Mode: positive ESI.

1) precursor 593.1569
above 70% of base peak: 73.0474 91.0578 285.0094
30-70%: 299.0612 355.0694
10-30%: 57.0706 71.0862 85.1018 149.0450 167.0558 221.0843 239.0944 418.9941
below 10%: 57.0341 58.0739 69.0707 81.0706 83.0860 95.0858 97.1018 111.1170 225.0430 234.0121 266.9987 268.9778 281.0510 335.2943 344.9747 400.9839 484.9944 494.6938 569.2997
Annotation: Likely siloxane background ion. It comes off at 21.7 min.

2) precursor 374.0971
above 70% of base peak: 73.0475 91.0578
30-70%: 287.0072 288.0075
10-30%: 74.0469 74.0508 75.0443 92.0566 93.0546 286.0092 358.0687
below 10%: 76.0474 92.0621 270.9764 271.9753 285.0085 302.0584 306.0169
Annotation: By mass alone: 93.0546 C3H9O3+, 75.0443 C3H7O2+. No confident formula. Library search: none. It comes off at 21.7 min.

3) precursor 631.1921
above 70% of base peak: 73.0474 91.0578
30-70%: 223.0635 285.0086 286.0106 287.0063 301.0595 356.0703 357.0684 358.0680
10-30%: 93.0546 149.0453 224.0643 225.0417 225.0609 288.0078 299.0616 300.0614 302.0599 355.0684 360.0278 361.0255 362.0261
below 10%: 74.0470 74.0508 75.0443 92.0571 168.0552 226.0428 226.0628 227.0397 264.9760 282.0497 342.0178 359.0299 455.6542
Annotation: By mass alone: 149.0453 C5H9O5+, 93.0546 C3H9O3+, 75.0443 C3H7O2+. No confident formula. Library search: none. It comes off at 21.7 min.

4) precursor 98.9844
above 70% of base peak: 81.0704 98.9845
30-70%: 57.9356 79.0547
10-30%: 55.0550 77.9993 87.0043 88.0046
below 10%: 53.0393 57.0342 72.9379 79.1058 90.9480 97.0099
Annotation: Tentative composition H4O4P+. Possibly formed in the source. Some main peaks are unassigned, so the spectrum may be mixed. It comes off at 21.8 min.

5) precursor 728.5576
above 70% of base peak: 57.0706 [C4H9+] 71.0862 [C5H11+]
30-70%: 57.0343 [C3H5O+] 85.1017 [C6H13+]
10-30%: 83.0863 [C6H11+] 184.0733 [C5H15NO4P+]
below 10%: 55.0551 [C4H7+] 67.0551 [C5H7+] 69.0707 [C5H9+] 81.0708 [C6H9+] 93.0706 95.0861 [C7H11+] 97.1020 [C7H13+] 99.1174 [C7H15+] 109.1015 [C8H13+] 121.1017 304.2631 337.2756 [C21H37O3+]
Annotation: Tentative composition C41H79NO7P+. It comes off at 21.9 min.

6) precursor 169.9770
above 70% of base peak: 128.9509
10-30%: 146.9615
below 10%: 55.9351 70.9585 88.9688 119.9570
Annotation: Likely inorganic or metal-containing ion. It comes off at 21.9 min.

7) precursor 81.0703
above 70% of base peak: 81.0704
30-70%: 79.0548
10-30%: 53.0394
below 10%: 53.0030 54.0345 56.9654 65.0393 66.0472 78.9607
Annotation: Losses from the precursor: C2H4 to 53.0394. By mass alone: 79.0548 C6H7+. No confident formula. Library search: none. It comes off at 21.9 min.

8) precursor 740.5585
above 70% of base peak: 67.0549 [C5H7+] 81.0704 [C6H9+] 95.0859 [C7H11+]
30-70%: 69.0705 [C5H9+] 83.0860 [C6H11+] 93.0703 [C7H9+] 107.0858 [C8H11+] 109.1014 [C8H13+] 121.1015 [C9H13+] 123.1168 [C9H15+] 337.2733 349.2732 363.2897 [C23H39O3+]
10-30%: 55.0549 [C4H7+] 57.0706 [C4H9+] 79.0548 [C6H7+] 91.0547 [C7H7+] 97.0652 [C6H9O+] 97.1016 [C7H13+] 105.0701 [C8H9+] 119.0859 [C9H11+] 133.1013 [C10H13+] 135.1168 [C10H15+] 149.1328 [C11H17+] 163.1480 [C12H19+] 164.0082 184.0731 [C5H15NO4P+] 280.3003 [C19H38N+] 378.2762 392.2909 599.5042 [C39H67O4+]
below 10%: 57.0342 [C3H5O+] 137.1324 [C10H17+] 147.1175 [C11H15+] 161.1329 [C12H17+] 294.3164 [C20H40N+]
Annotation: Tentative composition C42H79NO7P+. It comes off at 21.9 min.

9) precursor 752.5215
above 70% of base peak: 95.0859 [C7H11+] 327.2891
30-70%: 57.0706 [C4H9+] 67.0549 [C5H7+] 71.0862 [C5H11+] 79.0548 [C6H7+] 81.0704 [C6H9+] 83.0860 [C6H11+] 91.0546 [C7H7+] 93.0703 [C7H9+] 97.1015 [C7H13+] 109.1014 [C8H13+] 131.0856 [C10H11+]
10-30%: 55.0550 [C4H7+] 69.0705 [C5H9+] 85.1017 [C6H13+] 105.0702 [C8H9+] 107.0858 [C8H11+] 117.0700 [C9H9+] 119.0857 [C9H11+] 121.1013 [C9H13+] 123.1169 [C9H15+] 133.1012 [C10H13+] 145.1012 [C11H13+] 159.1168 [C12H15+] 201.1637 [C15H21+] 611.5035
below 10%: 111.1171 [C8H15+] 129.0700 [C10H9+] 135.1168 [C10H15+] 137.1324 [C10H17+] 143.0855 [C11H11+] 147.1167 [C11H15+] 173.1324 [C13H17+] 328.2629 381.2998 [C23H41O4+]
Annotation: Tentative composition C42H75NO8P+. It comes off at 22.0 min.

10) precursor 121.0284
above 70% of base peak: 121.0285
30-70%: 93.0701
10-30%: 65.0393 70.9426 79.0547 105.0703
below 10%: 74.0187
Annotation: Ion formula C7H5O2+; adduct and structure open. It comes off at 22.0 min.

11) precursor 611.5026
above 70% of base peak: 95.0859 [C7H11+]
30-70%: 57.0706 [C4H9+] 67.0549 [C5H7+] 71.0861 [C5H11+] 79.0548 [C6H7+] 81.0704 [C6H9+] 83.0861 [C6H11+] 85.1017 [C6H13+] 91.0547 [C7H7+] 93.0704 [C7H9+] 97.1016 [C7H13+] 105.0702 [C8H9+] 109.1016 [C8H13+] 117.0701 [C9H9+] 119.0858 [C9H11+] 131.0857 [C10H11+] 327.2893 [C20H39O3+]
10-30%: 55.0550 [C4H7+] 69.0705 [C5H9+] 97.0653 [C6H9O+] 107.0860 [C8H11+] 121.1015 [C9H13+] 123.1170 [C9H15+] 129.0703 [C10H9+] 133.1012 [C10H13+] 145.1013 [C11H13+] 159.1169 [C12H15+]
below 10%: 111.1170 [C8H15+] 135.1171 [C10H15+] 137.1326 [C10H17+] 143.0854 [C11H11+] 147.1167 [C11H15+] 157.1014 [C12H13+] 171.1173 [C13H15+] 173.1329 [C13H17+] 201.1635 [C15H21+]
Annotation: Tentative composition C40H67O4+. It comes off at 22.0 min.

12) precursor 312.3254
above 70% of base peak: 312.3261 [C20H42NO+ (precursor)]
30-70%: 60.0451 [C2H6NO+] 69.0706 [C5H9+]
10-30%: 57.0709 [C4H9+] 71.0864 [C5H11+] 83.0864 [C6H11+] 85.1021 [C6H13+] 92.0302 97.1018 [C7H13+] 111.1172 [C8H15+]
below 10%: 66.0944 96.8704 147.8471 152.9184 278.7119 292.3025
Annotation: Tentative composition C20H42NO+. It comes off at 22.0 min.

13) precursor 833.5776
above 70% of base peak: 184.0733
10-30%: 185.0769 186.0778
below 10%: 86.0969 [C5H12N+]
Annotation: Tentative composition C45H83N2NaO8P+. This ion alone may not settle the call. It comes off at 22.0 min.

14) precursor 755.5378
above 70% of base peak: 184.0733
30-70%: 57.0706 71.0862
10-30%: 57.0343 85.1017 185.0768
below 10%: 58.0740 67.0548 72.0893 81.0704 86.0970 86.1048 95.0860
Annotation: By mass alone: 86.0970 C5H12N+, 85.1017 C6H13+, 71.0862 C5H11+. No confident formula. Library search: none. It comes off at 22.1 min.

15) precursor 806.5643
above 70% of base peak: 184.0734
30-70%: 146.9819 [C2H5NaO4P+]
10-30%: 86.0970 [C5H12N+] 185.0770
below 10%: 81.0702 [C6H9+] 95.0859 [C7H11+] 125.0003 186.0781 601.5217 [C39H69O4+] 623.5004
Annotation: Tentative composition C44H82NNaO8P+. Class: Glycerophospholipids. It comes off at 22.1 min.

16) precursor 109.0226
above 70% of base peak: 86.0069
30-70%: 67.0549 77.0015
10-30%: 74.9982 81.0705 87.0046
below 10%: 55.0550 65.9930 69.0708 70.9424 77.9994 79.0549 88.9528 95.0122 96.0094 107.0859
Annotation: No confident formula. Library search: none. It comes off at 22.1 min.

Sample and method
Species: Caenorhabditis elegans
MS platform: Q Exactive HF
Preparation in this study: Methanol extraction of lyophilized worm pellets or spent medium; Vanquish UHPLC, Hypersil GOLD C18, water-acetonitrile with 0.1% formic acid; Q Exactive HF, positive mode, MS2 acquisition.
Genotype: wild type (N2)
Material: spent medium (exo-metabolome)
Method: MS2 acquisition: top5
Project: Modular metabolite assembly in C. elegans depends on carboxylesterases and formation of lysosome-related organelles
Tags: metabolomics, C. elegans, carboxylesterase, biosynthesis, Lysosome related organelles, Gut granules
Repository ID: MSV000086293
